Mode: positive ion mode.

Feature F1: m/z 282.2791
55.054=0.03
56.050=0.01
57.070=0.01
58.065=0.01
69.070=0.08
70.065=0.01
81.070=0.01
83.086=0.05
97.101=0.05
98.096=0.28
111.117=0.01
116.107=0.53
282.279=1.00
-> Likely Dodemorph, CC1CN(C2CCCCCCCCCCC2)CC(C)O1 (C18H35NO, [M+H]+). Class: Organonitrogen compounds. Estimated probability 0.81.
Peak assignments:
55.054 = C4H7+
69.070 = C5H9+
83.086 = C6H11+
97.101 = C7H13+
98.096 = C6H12N+
116.107 = C6H14NO+ (piece *N1CC(C)OC(C)C1)
282.279 = C18H36NO+ precursor
Chance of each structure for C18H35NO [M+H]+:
Dodemorph, CC1CN(C2CCCCCCCCCCC2)CC(C)O1 (0.81)
something else (0.19)
